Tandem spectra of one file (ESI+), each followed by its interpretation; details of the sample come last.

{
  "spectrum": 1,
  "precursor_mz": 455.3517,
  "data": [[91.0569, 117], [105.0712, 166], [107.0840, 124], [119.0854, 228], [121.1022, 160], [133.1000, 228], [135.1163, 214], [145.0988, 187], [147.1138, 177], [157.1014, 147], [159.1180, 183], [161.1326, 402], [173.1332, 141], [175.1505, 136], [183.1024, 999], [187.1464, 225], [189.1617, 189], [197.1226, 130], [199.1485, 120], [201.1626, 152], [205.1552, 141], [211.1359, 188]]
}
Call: The ion is C30H47O3+. RT 302 s.

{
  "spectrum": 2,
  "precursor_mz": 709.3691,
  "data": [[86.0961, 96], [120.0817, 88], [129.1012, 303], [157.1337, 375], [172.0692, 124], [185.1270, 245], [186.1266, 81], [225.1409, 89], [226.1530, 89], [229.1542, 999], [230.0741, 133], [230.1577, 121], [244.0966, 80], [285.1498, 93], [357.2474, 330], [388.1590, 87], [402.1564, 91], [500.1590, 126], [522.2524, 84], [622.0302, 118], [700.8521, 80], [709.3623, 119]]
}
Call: Fragments with one fitting formula: 157.1337 C8H17N2O+, 86.0961 C5H12N+. RT 206 s.

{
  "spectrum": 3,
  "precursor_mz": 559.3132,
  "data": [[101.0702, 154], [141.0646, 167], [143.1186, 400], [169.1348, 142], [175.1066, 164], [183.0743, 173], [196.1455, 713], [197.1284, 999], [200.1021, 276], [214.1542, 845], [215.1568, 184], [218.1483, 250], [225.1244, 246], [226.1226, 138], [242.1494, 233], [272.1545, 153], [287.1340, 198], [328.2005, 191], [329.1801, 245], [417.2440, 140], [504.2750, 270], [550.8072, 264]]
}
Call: Fragments with one fitting formula: 143.1186 C7H15N2O+. RT 163 s.

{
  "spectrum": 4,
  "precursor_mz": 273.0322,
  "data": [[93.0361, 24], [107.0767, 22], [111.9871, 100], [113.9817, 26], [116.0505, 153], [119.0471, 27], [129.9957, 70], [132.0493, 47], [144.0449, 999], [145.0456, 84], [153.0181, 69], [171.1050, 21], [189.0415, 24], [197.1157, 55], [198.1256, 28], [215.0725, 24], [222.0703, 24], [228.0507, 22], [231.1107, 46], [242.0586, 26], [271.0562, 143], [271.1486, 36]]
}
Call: C13H9N2O3S+; most likely C13H8N2O3S as [M+H]+. No structure assigned. This scan alone may not settle the call. Estimated probability 0.73. RT 269 s.
Chance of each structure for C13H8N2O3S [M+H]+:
- Indolokine A5, O=C(O)c1csc(C(=O)c2c[nH]c3ccccc23)n1 0.29
- 1H-indole-3-carbonyl 1,3-thiazole-4-carboxylate, O=C(OC(=O)c1c[nH]c2ccccc12)c1cscn1 0.07
- something else 0.64
Peaks:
- 144.0449: C9H6NO+
- 129.9957: C4H4NO2S+
- 116.0505: C8H6N+

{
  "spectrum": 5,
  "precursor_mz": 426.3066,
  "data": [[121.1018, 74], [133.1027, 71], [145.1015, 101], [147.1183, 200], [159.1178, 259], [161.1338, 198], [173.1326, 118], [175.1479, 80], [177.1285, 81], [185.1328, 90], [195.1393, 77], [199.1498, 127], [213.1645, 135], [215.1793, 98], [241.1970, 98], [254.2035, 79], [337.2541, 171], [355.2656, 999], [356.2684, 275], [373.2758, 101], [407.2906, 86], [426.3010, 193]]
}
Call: Fragments with one fitting formula: 173.1326 C13H17+, 145.1015 C11H13+, 121.1018 C9H13+. RT 288 s.

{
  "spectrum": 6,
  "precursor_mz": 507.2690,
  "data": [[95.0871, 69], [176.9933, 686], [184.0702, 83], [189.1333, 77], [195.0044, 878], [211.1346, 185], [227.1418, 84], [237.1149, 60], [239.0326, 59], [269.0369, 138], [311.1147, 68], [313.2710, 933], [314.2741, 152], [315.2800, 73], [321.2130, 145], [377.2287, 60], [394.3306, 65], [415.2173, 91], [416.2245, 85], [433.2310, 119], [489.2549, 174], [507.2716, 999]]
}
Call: Tentative composition C22H45NaO9P+. Another ion of the same compound would help confirm this. RT 404 s.

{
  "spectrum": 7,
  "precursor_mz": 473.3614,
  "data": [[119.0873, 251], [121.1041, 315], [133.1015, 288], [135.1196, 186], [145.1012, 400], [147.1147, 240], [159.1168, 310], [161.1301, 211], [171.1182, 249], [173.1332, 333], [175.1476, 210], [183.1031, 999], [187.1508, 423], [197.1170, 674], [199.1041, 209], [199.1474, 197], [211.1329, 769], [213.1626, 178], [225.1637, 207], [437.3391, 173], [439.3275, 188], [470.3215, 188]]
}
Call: The ion is C30H49O4+. RT 302 s.

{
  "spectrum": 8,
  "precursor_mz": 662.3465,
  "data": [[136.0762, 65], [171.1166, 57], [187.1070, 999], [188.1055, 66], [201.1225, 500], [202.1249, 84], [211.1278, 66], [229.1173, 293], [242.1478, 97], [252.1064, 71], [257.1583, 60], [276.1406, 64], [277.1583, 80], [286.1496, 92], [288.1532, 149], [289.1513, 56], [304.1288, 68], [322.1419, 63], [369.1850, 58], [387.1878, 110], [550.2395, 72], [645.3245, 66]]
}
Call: Fragments with one fitting formula: 171.1166 C13H15+, 136.0762 C8H10NO+. RT 218 s.

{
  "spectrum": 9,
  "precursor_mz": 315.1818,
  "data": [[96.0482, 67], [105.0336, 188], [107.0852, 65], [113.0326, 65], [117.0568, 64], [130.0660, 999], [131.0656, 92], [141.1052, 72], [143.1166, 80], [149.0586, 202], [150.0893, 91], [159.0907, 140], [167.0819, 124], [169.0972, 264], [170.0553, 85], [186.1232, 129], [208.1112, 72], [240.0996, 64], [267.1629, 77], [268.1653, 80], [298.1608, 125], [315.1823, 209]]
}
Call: C17H23N4O2+; most likely C17H22N4O2 as [M+H]+. No structure assigned. This scan alone may not settle the call. Estimated probability 0.84. RT 45 s.
Peaks:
- 315.1823: precursor
- 186.1232: C8H16N3O2+
- 169.0972: C8H13N2O2+
- 167.0819: C8H11N2O2+
- 149.0586: C7H7N3O+•
- 130.0660: C9H8N+
- 107.0852: C8H11+
- 105.0336: C7H5O+

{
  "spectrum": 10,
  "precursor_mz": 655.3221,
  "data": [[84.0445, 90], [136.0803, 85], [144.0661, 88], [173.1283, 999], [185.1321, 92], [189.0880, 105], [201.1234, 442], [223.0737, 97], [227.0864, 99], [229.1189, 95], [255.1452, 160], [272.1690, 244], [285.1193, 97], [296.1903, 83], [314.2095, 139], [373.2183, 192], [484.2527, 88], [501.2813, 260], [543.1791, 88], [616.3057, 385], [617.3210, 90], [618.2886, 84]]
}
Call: Fragments with one fitting formula: 173.1283 C8H17N2O2+, 144.0661 C6H10NO3+, 84.0445 C4H6NO+. RT 208 s.

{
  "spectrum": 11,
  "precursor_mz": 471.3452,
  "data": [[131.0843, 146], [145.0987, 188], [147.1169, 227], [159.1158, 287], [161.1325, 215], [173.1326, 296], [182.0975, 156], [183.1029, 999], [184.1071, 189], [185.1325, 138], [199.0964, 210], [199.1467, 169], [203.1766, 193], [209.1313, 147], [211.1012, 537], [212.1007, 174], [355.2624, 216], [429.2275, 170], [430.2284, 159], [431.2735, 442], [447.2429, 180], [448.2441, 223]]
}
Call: Tentative composition C30H47O4+. RT 298 s.

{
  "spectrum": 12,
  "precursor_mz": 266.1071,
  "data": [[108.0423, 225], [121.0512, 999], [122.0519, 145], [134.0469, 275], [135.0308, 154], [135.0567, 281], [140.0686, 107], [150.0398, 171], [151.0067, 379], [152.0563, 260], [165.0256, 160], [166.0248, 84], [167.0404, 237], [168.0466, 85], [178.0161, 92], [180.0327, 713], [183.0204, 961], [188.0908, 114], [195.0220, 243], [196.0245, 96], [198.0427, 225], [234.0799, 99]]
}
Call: C11H16N5OS+; most likely C11H15N5OS as [M+H]+. No structure assigned. Estimated probability 0.86. RT 221 s.
Chance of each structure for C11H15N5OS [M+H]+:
- CC(C)=CCNc1nc(S(C)=O)nc2nc[nH]c12 (in silico) 0.20
- something else 0.80
Peaks:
- 195.0220: C6H5N5OS+•
- 183.0204: C5H5N5OS+•
- 167.0404: C8H9NOS+•
- 152.0563: C5H6N5O+
- 151.0067: C5H3N4S+
- 140.0686: C5H8N4O+•
- 135.0308: C5H3N4O+
- 134.0469: C5H4N5+
- 121.0512: C5H5N4+
- 108.0423: C4H4N4+•

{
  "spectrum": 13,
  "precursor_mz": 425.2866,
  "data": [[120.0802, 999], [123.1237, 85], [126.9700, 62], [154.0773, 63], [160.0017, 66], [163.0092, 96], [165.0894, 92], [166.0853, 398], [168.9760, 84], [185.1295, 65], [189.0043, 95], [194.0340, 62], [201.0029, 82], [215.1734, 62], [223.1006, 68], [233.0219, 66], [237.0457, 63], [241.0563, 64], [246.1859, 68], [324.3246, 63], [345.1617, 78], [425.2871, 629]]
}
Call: Fragments with one fitting formula: 120.0802 C8H10N+. RT 479 s.

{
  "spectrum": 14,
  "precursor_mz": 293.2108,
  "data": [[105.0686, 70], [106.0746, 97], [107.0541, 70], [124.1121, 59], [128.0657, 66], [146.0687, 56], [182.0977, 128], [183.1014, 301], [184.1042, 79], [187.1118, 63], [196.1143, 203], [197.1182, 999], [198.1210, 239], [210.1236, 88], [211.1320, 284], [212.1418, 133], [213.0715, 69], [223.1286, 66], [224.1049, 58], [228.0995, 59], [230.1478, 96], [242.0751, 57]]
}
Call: Tentative composition C18H29O3+. Estimated probability 0.80. RT 224 s.
Peaks:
- 211.1320: C12H19O3+
- 197.1182: C11H17O3+
- 183.1014: C10H15O3+

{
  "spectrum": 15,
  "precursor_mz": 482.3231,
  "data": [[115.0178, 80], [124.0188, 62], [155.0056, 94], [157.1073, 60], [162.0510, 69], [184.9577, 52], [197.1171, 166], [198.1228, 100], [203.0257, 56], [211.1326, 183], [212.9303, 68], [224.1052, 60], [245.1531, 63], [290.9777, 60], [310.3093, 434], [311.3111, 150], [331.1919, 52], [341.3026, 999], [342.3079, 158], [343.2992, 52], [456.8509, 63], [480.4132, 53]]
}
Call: The ion is C23H49NO7P+. Another ion of the same compound would help confirm this. RT 423 s.

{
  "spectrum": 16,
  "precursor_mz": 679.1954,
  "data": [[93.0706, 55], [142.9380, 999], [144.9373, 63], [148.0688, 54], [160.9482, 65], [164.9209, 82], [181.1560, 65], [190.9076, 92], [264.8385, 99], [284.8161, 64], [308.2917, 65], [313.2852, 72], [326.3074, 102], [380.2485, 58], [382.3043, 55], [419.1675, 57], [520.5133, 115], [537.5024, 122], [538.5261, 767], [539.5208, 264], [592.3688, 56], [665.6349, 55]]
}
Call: Fragments with one fitting formula: 93.0706 C7H9+. RT 569 s.

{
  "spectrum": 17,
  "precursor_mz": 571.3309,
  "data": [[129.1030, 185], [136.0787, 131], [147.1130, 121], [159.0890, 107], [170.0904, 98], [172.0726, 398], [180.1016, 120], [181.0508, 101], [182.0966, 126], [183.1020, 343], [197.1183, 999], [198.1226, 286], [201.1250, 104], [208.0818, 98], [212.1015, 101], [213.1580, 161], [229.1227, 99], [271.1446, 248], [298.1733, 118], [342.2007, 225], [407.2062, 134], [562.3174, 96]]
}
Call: Fragments with one fitting formula: 147.1130 C6H15N2O2+, 129.1030 C6H13N2O+. RT 202 s.

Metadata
Sample origin: Mus musculus
Acquired on: impact
Run details: health: healthy; extract: methanol-water (1:1); method: C18 RP-UHPLC, Bruker Maxis Impact, positive ESI; material: caecum tissue
Data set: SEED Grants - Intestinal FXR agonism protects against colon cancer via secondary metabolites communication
